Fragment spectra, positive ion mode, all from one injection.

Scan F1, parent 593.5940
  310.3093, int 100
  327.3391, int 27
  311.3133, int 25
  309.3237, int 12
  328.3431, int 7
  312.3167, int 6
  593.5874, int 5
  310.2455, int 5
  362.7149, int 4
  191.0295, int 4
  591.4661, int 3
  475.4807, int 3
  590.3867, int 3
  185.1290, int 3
Ion formula probably C38H77N2O2+. This scan alone may not settle the call. Retention 569 s.
Peak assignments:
310.3093 = C20H40NO+
327.3391 = C20H43N2O+
Chance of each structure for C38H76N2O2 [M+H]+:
24% CCCCCCCCCCCCCCCCCC(=O)NCCNC(=O)CCCCCCCCCCCCCCCCC
4% CC(C)CCCCCCCCCCCCCCC(=O)NCCNC(=O)CCCCCCCCCCCCCCC(C)C
72% not listed

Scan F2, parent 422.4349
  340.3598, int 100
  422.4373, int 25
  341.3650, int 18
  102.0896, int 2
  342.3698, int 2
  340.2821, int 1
[M+H]+ of C28H55NO; probably N-cyclohexyldocosanamide, CCCCCCCCCCCCCCCCCCCCCC(=O)NC1CCCCC1 or a near isomer. Retention 594 s.
Peak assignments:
340.3598 = C22H46NO+ (C6H10 lost)
422.4373 = precursor
Chance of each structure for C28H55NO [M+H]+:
74% N-cyclohexyldocosanamide, CCCCCCCCCCCCCCCCCCCCCC(=O)NC1CCCCC1
26% not listed

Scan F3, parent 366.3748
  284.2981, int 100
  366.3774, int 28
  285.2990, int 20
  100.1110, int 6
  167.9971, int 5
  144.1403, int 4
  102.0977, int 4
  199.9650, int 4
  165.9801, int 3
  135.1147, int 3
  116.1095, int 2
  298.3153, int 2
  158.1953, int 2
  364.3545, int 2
Composition C24H48NO+; not identified further. This scan alone may not settle the call. Some main peaks are unassigned, so the spectrum may be mixed. Retention 554 s.

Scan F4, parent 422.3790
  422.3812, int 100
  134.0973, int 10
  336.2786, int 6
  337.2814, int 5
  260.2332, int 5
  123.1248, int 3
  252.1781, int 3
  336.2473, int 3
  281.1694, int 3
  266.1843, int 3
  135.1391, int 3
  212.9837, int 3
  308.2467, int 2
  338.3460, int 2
Ion formula probably C30H48N+. This scan alone may not settle the call. Retention 572 s.

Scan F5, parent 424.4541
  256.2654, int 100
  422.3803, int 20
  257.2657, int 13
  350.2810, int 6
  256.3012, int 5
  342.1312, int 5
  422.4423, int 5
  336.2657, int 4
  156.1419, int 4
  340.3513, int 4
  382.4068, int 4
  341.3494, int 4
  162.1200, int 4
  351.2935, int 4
C28H58NO+; most likely C28H57NO as [M+H]+. No structure assigned. Retention 584 s.
Peak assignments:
256.2654 = C16H34NO+ (C12H24 lost)
256.3012 = C17H38N+ (C11H20O lost)
Chance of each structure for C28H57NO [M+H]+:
20% N-dodecylhexadecanamide, CCCCCCCCCCCCCCCC(=O)NCCCCCCCCCCCC
80% not listed

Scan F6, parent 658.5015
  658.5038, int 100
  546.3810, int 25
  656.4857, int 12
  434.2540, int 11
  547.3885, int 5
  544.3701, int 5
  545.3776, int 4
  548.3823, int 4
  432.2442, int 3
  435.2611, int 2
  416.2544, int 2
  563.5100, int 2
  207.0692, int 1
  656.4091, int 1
Candidate ion formulas, none certain: C40H68NO6+ (69% of fragment height). Retention 573 s.

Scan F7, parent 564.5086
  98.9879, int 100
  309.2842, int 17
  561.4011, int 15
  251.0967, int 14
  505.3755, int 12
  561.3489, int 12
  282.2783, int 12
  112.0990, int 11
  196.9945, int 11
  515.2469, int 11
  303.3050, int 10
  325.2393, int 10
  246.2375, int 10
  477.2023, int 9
Candidate ion formulas, none certain: C32H71NO4P+ (41% of fragment height). Retention 608 s.

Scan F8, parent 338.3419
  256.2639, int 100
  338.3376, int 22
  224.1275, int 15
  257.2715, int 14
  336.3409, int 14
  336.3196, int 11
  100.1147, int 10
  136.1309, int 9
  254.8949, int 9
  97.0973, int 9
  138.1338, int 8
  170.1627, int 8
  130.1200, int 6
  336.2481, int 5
[M+H]+ of C22H43NO; a weak lead is N-cyclohexylhexadecanamide, CCCCCCCCCCCCCCCC(=O)NC1CCCCC1 or something close to it. This scan alone may not settle the call. Retention 563 s.
Peak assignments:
256.2639 = C16H34NO+ (C6H10 lost)
Chance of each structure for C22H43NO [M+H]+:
67% N-cyclohexylhexadecanamide, CCCCCCCCCCCCCCCC(=O)NC1CCCCC1
33% not listed

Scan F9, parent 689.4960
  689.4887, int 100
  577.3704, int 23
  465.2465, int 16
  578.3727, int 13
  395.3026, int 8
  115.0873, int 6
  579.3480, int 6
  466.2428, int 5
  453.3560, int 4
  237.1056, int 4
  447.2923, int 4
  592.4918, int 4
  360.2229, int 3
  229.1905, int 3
By mass alone: 115.0873 C5H11N2O+. Retention 597 s.

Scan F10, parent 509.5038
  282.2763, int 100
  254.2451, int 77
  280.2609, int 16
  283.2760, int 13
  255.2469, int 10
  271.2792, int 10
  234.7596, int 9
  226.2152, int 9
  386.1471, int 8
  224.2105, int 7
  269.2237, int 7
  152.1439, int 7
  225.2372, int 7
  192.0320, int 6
Composition C32H65N2O2+; not identified further. This scan alone may not settle the call. Some main peaks are unassigned, so the spectrum may be mixed. Retention 583 s.

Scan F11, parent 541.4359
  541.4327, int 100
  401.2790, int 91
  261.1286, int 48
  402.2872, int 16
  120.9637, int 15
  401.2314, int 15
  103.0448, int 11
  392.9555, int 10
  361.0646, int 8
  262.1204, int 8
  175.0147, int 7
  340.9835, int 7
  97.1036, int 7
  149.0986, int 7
Ion formula probably C30H63NaO4P+. Another ion of the same compound would help confirm this. Retention 611 s.
Peak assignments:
401.2790 = C20H43NaO4P+ (C10H20 lost)
541.4327 = precursor

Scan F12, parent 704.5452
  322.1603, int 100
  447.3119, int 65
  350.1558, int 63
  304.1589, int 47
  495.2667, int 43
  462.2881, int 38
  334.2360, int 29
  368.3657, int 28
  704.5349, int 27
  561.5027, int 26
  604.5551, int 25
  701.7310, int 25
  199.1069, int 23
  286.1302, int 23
Ion formula probably C42H74NO7+. This scan alone may not settle the call. Retention 618 s.

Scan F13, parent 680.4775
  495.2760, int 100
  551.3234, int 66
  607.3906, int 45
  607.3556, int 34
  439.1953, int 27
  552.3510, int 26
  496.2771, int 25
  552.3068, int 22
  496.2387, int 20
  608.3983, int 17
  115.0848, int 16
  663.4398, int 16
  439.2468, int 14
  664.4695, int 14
Ion formula probably C42H67NO4P+. This scan alone may not settle the call. Some main peaks are unassigned, so the spectrum may be mixed. Retention 623 s.

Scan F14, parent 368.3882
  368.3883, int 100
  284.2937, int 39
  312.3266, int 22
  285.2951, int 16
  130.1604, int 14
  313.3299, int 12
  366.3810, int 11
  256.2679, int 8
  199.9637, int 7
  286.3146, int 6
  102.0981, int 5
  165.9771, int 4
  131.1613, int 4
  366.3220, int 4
C24H50NO+; most likely C24H49NO as [M+H]+. No structure assigned. This scan alone may not settle the call. Retention 561 s.
Peak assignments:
130.1604 = C8H20N+
284.2937 = C18H38NO+ (C6H12 lost)
312.3266 = C20H42NO+ (C4H8 lost)
368.3883 = precursor
Chance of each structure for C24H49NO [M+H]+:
25% N-hexyloctadecanamide, CCCCCCCCCCCCCCCCCC(=O)NCCCCCC
3% N-(3,3-dimethylbutyl)octadecanamide, CCCCCCCCCCCCCCCCCC(=O)NCCC(C)(C)C
72% not listed

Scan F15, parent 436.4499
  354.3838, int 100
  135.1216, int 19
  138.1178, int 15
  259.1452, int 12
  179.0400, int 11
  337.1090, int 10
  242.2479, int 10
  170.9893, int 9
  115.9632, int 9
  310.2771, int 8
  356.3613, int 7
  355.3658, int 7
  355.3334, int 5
Composition C29H58NO+; not identified further. This scan alone may not settle the call. Retention 614 s.
Peak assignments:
242.2479 = C15H32NO+ (C14H26 lost)

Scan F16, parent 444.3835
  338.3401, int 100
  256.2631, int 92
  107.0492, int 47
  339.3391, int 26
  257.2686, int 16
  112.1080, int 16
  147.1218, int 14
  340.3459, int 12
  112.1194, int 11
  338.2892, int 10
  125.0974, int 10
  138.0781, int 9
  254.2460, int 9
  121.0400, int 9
Ion formula probably C29H50NO2+. Retention 543 s.
Peak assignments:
107.0492 = C7H7O+
125.0974 = C8H13O+
256.2631 = C16H34NO+ (C13H16O lost)
338.3401 = C22H44NO+ (C7H6O lost)

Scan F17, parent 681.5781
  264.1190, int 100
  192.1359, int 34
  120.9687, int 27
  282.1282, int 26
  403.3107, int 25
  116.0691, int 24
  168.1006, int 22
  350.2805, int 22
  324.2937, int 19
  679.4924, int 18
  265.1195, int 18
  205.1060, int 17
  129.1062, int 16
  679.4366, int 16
Ion formula probably C40H77N2O6+. This scan alone may not settle the call. Retention 574 s.

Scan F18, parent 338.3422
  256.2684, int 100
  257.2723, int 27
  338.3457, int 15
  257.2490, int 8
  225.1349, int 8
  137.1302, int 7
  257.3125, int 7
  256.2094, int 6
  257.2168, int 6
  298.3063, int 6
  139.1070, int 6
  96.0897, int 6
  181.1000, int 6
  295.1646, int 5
Ion formula probably C22H44NO+. Some main peaks are unassigned, so the spectrum may be mixed. Retention 539 s.

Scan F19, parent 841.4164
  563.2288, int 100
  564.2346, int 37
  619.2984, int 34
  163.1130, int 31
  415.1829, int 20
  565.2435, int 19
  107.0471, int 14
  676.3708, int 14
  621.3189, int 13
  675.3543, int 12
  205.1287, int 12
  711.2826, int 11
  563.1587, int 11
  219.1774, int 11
Ion formula probably C49H61O12+. This scan alone may not settle the call. Retention 586 s.
Peak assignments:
163.1130 = C11H15O+
415.1829 = C16H31O12+
563.1587 = C30H27O11+
563.2288 = C32H35O9+
565.2435 = C32H37O9+
621.3189 = C40H45O6+
675.3543 = C40H51O9+ (C9H10O3 lost)
711.2826 = C41H43O11+ (C8H18O lost)
Chance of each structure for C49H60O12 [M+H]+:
14% CC(C)(C)c1cc(CCC(=O)OCC(COC(=O)CCc2ccc(O)cc2)(COC(=O)CCc2ccc(O)cc2)COC(=O)CCc2ccc(O)cc2)cc(C(C)(C)C)c1O
86% not listed

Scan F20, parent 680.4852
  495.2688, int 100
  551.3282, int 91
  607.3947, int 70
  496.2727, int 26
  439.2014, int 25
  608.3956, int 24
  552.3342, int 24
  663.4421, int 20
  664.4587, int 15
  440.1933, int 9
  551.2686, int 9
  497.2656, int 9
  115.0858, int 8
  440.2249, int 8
[M+NH4]+ of C42H63O4P, probably Tris(2,4-di-tert-butylphenyl)phosphate, CC(C)(C)c1ccc(OP(=O)(Oc2ccc(C(C)(C)C)cc2C(C)(C)C)Oc2ccc(C(C)(C)C)cc2C(C)(C)C)c(C(C)(C)C)c1. Likely class: Organic phosphoric acids and derivatives. Retention 622 s.
Peak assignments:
439.2014 = C26H32O4P+
495.2688 = C30H40O4P+ (C12H27N lost)
551.3282 = C34H48O4P+ (C8H19N lost)
607.3947 = C38H56O4P+ (C4H11N lost)
664.4587 = C42H65O4P+•
Chance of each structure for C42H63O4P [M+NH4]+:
76% Tris(2,4-di-tert-butylphenyl)phosphate, CC(C)(C)c1ccc(OP(=O)(Oc2ccc(C(C)(C)C)cc2C(C)(C)C)Oc2ccc(C(C)(C)C)cc2C(C)(C)C)c(C(C)(C)C)c1
24% not listed

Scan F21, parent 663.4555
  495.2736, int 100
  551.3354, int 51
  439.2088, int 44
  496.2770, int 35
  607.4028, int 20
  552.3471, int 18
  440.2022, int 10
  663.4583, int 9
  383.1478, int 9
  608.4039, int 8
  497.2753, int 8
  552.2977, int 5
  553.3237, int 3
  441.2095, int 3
Composition C42H64O4P+; not identified further. This scan alone may not settle the call. Some main peaks are unassigned, so the spectrum may be mixed. Retention 622 s.

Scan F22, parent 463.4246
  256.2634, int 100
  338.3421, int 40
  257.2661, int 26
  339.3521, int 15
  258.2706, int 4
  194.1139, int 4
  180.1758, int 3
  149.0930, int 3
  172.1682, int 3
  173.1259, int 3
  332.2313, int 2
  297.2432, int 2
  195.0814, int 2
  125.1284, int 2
Ion formula probably C29H55N2O2+. Retention 549 s.
Peak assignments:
256.2634 = C16H34NO+
338.3421 = C22H44NO+ (C7H11NO lost)
Chance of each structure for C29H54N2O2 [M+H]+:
31% N-cyclohexyl-N-(cyclohexylcarbamoyl)hexadecanamide, CCCCCCCCCCCCCCCC(=O)N(C(=O)NC1CCCCC1)C1CCCCC1
69% not listed

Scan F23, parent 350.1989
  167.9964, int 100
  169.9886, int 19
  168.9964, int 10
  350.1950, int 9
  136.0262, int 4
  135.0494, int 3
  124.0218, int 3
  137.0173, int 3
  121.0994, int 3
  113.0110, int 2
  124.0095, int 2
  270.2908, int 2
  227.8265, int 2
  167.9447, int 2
Ion formula probably C20H32NS2+. This scan alone may not settle the call. Some main peaks are unassigned, so the spectrum may be mixed. Retention 546 s.

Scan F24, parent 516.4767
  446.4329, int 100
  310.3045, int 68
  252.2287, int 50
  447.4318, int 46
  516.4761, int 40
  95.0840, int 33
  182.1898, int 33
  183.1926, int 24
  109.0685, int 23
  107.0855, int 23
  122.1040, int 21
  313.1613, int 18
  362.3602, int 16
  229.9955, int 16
Ion formula probably C34H62NO2+. Some main peaks are unassigned, so the spectrum may be mixed. Retention 559 s.

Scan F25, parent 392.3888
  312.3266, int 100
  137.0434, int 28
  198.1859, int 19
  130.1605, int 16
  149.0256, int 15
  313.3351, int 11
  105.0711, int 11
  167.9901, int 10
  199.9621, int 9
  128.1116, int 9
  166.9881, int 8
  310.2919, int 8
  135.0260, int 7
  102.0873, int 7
Candidate ion formulas, none certain: C26H50NO+ (50% of fragment height). By mass alone: 105.0711 C8H9+. Retention 538 s.

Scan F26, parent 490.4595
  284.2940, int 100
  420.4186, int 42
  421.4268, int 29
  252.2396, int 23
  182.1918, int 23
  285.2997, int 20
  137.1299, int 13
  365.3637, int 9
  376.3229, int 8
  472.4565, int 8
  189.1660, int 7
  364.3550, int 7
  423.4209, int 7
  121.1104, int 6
Candidate ion formulas, none certain: C32H60NO2+ (55% of fragment height). Assuming C32H60NO2+: fragments: 423.4209 C28H55O2+, 420.4186 C28H54NO+, 376.3229 C24H42NO2+, 364.3550 C24H46NO+, 284.2940 C18H38NO+, 182.1918 C12H24N+. Retention 556 s.

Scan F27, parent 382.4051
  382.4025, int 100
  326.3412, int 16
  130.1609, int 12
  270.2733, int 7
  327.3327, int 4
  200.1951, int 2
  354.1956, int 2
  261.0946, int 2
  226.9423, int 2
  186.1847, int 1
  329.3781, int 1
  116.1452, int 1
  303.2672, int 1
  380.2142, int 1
Ion formula probably C25H52NO+. Retention 573 s.

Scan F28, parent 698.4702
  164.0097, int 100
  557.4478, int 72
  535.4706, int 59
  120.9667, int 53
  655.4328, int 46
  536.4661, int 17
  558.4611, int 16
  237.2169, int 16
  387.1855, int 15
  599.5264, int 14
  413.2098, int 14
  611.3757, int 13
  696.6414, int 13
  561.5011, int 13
C36H70NNaO8P+; most likely C36H70NO8P as [M+Na]+. No structure assigned. Likely class: Glycerophospholipids. Retention 625 s.
Peak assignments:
413.2098 = C19H35NaO6P+
561.5011 = C33H70O4P+ (C3NNaO4 lost)
655.4328 = C34H65NaO8P+ (C2H5N lost)

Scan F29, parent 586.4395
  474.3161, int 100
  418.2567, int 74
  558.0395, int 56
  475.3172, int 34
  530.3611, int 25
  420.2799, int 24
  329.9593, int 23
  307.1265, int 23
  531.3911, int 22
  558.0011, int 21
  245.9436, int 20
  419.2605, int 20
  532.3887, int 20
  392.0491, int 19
Ion formula probably C36H61NO3P+. This scan alone may not settle the call. Some main peaks are unassigned, so the spectrum may be mixed. Retention 588 s.

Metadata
Organism: Trachymyrmex septentrionalis fungus garden (with Leucoagaricus fungus)
MS platform: maXis
Health: healthy
Setting: North Carolina (colony collection site)
Material: fungus garden
Latitude and longitude as deposited: 35.86 N, 78.76 W
Extract: dichloromethane-methanol 2:1
Method: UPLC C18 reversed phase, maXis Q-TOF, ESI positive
Dataset: Fungus-growing T. septentrionalis Gardens Extracts LC-MS/MS
